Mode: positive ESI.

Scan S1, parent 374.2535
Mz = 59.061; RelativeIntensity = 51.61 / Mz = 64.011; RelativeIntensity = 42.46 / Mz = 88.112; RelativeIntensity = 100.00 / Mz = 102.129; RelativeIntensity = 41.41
Best ion formula, uncertain: C19H36NO6+. This scan alone may not settle the call. The spectrum may be mixed. RT = 7.1 min Collision energy 30.

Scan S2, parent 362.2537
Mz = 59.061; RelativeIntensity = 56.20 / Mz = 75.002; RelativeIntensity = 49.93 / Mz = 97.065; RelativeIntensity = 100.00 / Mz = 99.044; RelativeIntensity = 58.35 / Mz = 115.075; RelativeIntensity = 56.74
Best ion formula, uncertain: C18H36NO6+. This scan alone may not settle the call. The spectrum may be mixed. RT = 7.1 min Collision energy 30.
Peak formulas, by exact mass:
- 97.065 C6H9O+
- 99.044 C5H7O2+
- 115.075 C6H11O2+

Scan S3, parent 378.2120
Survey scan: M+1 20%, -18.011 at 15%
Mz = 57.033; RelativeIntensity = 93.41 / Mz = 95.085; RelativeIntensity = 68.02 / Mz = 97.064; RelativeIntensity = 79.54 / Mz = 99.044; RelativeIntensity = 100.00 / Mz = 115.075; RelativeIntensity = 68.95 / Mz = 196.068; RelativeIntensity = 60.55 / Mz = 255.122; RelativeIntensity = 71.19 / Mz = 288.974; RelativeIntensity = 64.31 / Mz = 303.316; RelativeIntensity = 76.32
Ion C17H32NO8+, likely [M+NH4]+ of C17H28O8; structure open. This scan alone may not settle the call. RT = 7.1 min Collision energy 30.
Peak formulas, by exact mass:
- 57.033 C3H5O+
- 95.085 C7H11+
- 97.064 C6H9O+
- 99.044 C5H7O2+
- 115.075 C6H11O2+
Candidates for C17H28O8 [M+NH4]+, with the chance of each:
- C(OCC(COCC1CO1)(COCC1CO1)COCC1CO1)C1CO1 (34%)
- CCC(=O)OCC(COC(=O)CC)(COC(=O)CC)COC(=O)CC (5%)
- something else (61%)

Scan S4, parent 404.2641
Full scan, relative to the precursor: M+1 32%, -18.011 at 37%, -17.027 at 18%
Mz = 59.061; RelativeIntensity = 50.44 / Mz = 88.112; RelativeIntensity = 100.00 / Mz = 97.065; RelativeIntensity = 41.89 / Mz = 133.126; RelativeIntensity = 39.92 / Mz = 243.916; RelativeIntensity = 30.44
Best ion formula, uncertain: C20H38NO7+. This scan alone may not settle the call. RT = 7.1 min Collision energy 30.
Peak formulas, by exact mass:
- 88.112 C5H14N+
- 97.065 C6H9O+

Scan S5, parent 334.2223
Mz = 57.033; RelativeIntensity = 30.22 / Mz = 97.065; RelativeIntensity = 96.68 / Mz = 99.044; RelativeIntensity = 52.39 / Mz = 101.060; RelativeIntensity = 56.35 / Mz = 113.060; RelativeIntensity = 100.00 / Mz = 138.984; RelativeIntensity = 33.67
Best ion formula, uncertain: C16H32NO6+. The spectrum may be mixed. RT = 7.1 min Collision energy 30.
Peak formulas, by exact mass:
- 57.033 C3H5O+
- 97.065 C6H9O+
- 99.044 C5H7O2+
- 101.060 C5H9O2+
- 113.060 C6H9O2+
Candidates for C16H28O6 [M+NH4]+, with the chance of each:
- CCCCOC1C(C2COC(C)(C)O2)OC2OC(C)(C)OC21 (8%)
- CC1OC(C)(C)OC1C1OC(C)(C)OC1C1COC(C)(C)O1 (5%)
- something else (87%)

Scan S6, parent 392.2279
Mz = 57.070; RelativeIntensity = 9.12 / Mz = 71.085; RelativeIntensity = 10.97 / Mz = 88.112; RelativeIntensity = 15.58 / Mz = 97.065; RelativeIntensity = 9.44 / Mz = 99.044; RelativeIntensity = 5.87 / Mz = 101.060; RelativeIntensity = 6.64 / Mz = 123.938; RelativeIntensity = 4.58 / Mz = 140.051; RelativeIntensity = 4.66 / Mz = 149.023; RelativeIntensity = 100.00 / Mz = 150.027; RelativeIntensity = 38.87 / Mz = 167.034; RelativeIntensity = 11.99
Best ion formula, uncertain: C18H34NO8+. This spectrum alone may not be enough to confirm it. The spectrum may be mixed. RT = 7.1 min Collision energy 30.
Peak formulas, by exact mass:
- 57.070 C4H9+
- 71.085 C5H11+
- 97.065 C6H9O+
- 99.044 C5H7O2+
- 101.060 C5H9O2+
- 149.023 C8H5O3+
- 167.034 C8H7O4+

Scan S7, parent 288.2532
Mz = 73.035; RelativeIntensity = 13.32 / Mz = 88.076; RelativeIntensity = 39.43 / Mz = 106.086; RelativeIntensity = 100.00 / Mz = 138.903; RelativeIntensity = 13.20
[M+H]+ of C16H33NO3; a weak lead is Lauryl diethanolamide, CCCCCCCCCCCC(=O)N(CCO)CCO or something close to it. The spectrum may be mixed. RT = 7.1 min Collision energy 30.
Peak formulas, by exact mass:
- 88.076 C4H10NO+
- 106.086 C4H12NO2+
Candidates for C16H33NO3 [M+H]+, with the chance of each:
- Lauryl diethanolamide, CCCCCCCCCCCC(=O)N(CCO)CCO (32%)
- something else (68%)

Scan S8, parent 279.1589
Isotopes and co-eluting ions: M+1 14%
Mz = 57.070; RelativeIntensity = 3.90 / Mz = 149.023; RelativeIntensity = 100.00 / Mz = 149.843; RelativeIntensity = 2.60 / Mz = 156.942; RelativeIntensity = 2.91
Ion C16H23O4+, likely [M+H]+ of C16H22O4; structure open. Likely class: Benzene and substituted derivatives. RT = 7.1 min Collision energy 30.
Peak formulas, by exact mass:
- 149.023 C8H5O3+
Candidates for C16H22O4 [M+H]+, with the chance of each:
- Dibutyl phthalate, CCCCOC(=O)c1ccccc1C(=O)OCCCC (30%)
- Diisobutyl phthalate, CC(C)COC(=O)c1ccccc1C(=O)OCC(C)C (13%)
- Octyl hydrogen phthalate, CCCCCCCCOC(=O)c1ccccc1C(=O)O (3%)
- something else (54%)

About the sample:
Organism: Caenorhabditis elegans
MS platform: Thermo Orbitrap ID-X Tribrid
This injection: material: whole worms (day 1 adults); method: positive mode lipidomics, C18; time: day 1 adult; medium: NGM plates with OP50, 51 mM NaCl; genotype: osm-8(dr170) mutant; sample source: C.Elegans tissue
Dataset: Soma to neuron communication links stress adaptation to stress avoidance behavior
